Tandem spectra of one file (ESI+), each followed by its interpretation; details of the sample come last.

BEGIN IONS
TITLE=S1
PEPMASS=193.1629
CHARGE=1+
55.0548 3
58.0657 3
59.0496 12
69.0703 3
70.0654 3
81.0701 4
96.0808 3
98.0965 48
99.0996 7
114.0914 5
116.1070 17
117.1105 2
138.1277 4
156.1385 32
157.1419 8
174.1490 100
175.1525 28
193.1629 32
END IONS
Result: [M+H]+ of C9H21NO3, probably Triisopropanolamine, CC(O)CN(CC(C)O)CC(C)O. Class: Organonitrogen compounds. The selected precursor is its M+1 isotope peak. Confidence 0.82. Elutes at 0.3 min.

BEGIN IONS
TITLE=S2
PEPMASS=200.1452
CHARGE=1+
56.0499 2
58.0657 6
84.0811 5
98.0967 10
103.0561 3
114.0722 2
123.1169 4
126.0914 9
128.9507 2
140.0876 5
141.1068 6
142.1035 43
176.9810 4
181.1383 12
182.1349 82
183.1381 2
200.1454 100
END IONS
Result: Neutral losses: H2O to 182.1349. Small ions: 98.0967 C6H12N+, 84.0811 C5H10N+. No formula scored well. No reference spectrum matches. Elutes at 0.5 min.

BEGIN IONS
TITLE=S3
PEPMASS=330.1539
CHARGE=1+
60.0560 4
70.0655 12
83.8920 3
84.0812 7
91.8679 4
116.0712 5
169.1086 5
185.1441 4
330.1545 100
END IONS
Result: Ion C14H21N5NaO3+, likely [M+Na]+ of C14H21N5O3; structure open. This ion alone may not settle the call. Confidence 0.76. Elutes at 0.5 min.

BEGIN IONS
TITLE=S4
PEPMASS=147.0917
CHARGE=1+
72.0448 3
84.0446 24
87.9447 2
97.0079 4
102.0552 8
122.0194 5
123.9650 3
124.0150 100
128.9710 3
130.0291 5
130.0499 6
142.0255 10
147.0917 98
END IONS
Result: Best ion formula, uncertain: C9H11N2+. This spectrum alone may not be enough to confirm it. Much of the strong signal is not assigned to this ion. Elutes at 1.9 min.

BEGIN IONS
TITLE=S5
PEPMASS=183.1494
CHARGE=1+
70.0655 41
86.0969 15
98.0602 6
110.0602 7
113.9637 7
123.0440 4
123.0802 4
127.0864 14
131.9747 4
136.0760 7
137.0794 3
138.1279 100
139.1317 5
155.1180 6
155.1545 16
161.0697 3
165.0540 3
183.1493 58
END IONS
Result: Neutral losses: CO to 155.1545, CH3NO to 138.1279, C4H8 to 127.0864. Ion C10H19N2O+, likely [M+H]+ of C10H18N2O; structure open. Class: Carboxylic acids and derivatives. Confidence 0.72. Elutes at 2.6 min.

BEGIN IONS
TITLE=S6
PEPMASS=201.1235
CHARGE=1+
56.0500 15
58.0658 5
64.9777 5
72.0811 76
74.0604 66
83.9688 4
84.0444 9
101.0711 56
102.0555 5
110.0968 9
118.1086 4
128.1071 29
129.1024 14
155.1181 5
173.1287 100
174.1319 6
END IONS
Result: Neutral losses: CO to 173.1287, C5H7NO3 to 72.0811. Ion formula C9H17N2O3+; adduct and structure open. Class: Carboxylic acids and derivatives. A better scan would help confirm this. Confidence 0.97. Elutes at 2.7 min.
Candidates for C9H16N2O3 [M+H]+, with the chance of each: 3-[(1R)-1-hydroxyethyl]-6-propan-2-ylpiperazine-2,5-dione, CC(C)C1NC(=O)C(C(C)O)NC1=O: 23% | other: 77%

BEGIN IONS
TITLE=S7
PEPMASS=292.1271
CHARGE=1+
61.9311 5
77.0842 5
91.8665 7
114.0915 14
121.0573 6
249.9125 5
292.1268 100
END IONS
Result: Ion formula C12H19N3NaO4+; adduct and structure open. A better scan would help confirm this. Elutes at 3.1 min.

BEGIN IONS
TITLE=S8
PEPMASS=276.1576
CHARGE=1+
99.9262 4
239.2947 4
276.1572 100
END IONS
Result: Ion formula C14H23NNaO3+; adduct and structure open. This ion alone may not settle the call. Elutes at 4.2 min.

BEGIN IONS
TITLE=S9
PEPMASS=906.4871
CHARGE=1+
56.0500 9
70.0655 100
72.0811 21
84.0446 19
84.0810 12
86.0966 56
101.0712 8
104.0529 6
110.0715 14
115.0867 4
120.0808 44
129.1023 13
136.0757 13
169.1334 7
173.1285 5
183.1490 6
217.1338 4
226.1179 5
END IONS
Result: Small ions: 120.0808 C8H10N+, 86.0966 C5H12N+, 84.0446 C4H6NO+, 72.0811 C4H10N+, 70.0655 C4H8N+. No formula scored well. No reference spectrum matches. Elutes at 4.4 min.

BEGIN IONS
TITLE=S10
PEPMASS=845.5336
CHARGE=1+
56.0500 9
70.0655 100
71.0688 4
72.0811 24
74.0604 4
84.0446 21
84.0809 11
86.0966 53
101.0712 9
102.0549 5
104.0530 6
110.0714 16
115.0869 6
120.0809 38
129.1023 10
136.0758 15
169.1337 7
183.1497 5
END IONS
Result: Small ions: 120.0809 C8H10N+, 86.0966 C5H12N+, 84.0446 C4H6NO+, 72.0811 C4H10N+, 70.0655 C4H8N+. No formula scored well. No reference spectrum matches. Elutes at 4.5 min.

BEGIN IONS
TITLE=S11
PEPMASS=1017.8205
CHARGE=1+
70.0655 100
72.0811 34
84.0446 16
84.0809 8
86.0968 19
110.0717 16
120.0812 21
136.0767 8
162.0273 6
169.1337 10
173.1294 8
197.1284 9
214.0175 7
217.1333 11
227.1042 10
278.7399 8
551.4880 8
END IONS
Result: Small ions: 120.0812 C8H10N+, 110.0717 C5H8N3+, 86.0968 C5H12N+, 72.0811 C4H10N+, 70.0655 C4H8N+. No formula scored well. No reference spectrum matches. Elutes at 4.5 min.

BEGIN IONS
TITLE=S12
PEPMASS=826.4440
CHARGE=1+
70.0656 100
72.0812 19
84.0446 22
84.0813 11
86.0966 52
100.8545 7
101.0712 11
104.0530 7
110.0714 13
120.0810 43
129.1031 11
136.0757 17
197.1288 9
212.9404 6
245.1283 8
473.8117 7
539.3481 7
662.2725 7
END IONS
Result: Small ions: 120.0810 C8H10N+, 86.0966 C5H12N+, 84.0446 C4H6NO+, 72.0812 C4H10N+, 70.0656 C4H8N+. No formula scored well. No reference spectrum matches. Elutes at 4.6 min.

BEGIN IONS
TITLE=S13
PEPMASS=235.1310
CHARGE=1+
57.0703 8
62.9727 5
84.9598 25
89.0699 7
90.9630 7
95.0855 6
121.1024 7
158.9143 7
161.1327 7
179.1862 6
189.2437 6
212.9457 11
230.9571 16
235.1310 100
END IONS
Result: Best ion formula, uncertain: C12H20NaO3+. This ion alone may not settle the call. Elutes at 4.8 min.

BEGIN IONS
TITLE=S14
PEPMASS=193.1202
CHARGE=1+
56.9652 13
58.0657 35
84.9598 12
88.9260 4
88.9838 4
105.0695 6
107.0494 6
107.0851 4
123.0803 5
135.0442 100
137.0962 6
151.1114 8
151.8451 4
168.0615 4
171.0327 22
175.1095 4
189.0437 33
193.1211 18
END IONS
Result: Small ions: 137.0962 C9H13O+, 123.0803 C8H11O+, 105.0695 C8H9+, 58.0657 C3H8N+. No formula scored well. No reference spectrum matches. Elutes at 5.0 min.

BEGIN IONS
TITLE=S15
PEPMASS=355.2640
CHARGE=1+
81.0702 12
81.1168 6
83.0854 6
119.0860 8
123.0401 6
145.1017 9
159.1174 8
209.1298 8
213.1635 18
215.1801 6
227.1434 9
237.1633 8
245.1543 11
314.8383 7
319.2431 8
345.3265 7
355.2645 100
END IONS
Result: Neutral losses: 2 H2O to 319.2431. Fragment formulas: 213.1635 C16H21+, 81.0702 C6H9+. Ion C24H35O2+, likely [M+H-2H2O]+ of C24H38O4; structure open. Class: Steroids and steroid derivatives. Confidence 0.88. Elutes at 5.0 min.
Candidates for C24H38O4 [M+H-2H2O]+, with the chance of each: Apocholic acid, CC(CCC(=O)O)C1CCC2=C3CCC4CC(O)CCC4(C)C3CC(O)C21C: 30% | CC(CCC(=O)O)C1CCC2C3C(O)CC4CCC=CC4(C)C3CC(O)C12C: 8% | other: 62%

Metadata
Species: Pseudomonas psychrophila
Acquired on: Q Exactive
Preparation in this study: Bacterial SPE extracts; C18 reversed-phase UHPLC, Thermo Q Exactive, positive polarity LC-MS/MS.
Sample metadata: method: C18 RP, positive, Q Exactive
Title: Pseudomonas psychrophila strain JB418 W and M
